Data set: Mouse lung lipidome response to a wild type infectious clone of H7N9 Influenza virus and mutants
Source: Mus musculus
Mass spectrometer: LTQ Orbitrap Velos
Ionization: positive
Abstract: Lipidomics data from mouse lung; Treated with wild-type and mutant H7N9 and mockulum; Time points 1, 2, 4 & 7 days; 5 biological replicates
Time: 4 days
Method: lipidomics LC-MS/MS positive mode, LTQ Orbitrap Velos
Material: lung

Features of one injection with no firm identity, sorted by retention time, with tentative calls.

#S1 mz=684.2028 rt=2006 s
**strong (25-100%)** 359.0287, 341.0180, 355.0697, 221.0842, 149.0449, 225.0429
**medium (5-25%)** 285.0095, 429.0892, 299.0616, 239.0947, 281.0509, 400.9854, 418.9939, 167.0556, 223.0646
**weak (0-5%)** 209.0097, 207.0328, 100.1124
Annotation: Reads as siloxane background ion. Estimated probability 0.95.

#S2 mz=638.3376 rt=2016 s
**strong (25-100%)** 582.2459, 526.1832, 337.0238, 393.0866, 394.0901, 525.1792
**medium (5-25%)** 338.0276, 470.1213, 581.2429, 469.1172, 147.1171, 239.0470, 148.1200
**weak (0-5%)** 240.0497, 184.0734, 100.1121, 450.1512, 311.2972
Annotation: Ion formula probably C33H54NO7P2+. This ion alone may not settle the call. Some main peaks are unassigned, so the spectrum may be mixed.

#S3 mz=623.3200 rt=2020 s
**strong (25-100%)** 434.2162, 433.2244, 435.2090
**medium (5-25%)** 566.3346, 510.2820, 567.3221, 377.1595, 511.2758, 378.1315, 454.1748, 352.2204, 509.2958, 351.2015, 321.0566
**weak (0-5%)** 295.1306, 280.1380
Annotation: Ion formula probably C33H51O7P2+. The selected precursor is its M+2 isotope peak.

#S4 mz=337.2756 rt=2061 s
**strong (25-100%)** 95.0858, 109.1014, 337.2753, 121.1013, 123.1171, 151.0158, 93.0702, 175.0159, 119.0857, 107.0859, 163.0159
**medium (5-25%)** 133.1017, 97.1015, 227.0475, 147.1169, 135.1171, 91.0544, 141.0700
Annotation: Tentatively the lipid MG 18:2 (C21H38O4, [M+H-H2O]+). Estimated probability 0.69.

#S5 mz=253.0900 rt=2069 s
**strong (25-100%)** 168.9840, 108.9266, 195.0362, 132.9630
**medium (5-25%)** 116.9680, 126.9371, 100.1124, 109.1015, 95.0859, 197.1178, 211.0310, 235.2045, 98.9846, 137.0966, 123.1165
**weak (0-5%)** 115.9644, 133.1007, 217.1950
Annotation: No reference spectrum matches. No confident formula. By mass alone: 137.0966 C9H13O+, 123.1165 C9H15+, 109.1015 C8H13+, 95.0859 C7H11+.

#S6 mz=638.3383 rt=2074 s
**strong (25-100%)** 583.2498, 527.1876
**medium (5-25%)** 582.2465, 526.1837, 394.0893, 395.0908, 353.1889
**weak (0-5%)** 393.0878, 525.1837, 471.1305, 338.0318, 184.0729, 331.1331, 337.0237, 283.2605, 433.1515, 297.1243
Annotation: Ion formula probably C33H54NO7P2+. This ion alone may not settle the call. Some main peaks are unassigned, so the spectrum may be mixed.

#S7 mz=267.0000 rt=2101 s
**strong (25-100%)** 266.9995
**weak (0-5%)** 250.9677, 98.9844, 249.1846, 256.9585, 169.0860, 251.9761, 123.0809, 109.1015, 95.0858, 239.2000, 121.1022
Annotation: Reads as inorganic or metal-containing ion. Estimated probability 0.80.

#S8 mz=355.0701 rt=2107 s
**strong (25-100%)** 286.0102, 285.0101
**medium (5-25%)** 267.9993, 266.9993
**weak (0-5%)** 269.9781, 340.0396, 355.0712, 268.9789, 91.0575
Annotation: Reads as siloxane background ion. This scan alone may not settle the call. Estimated probability 0.93.
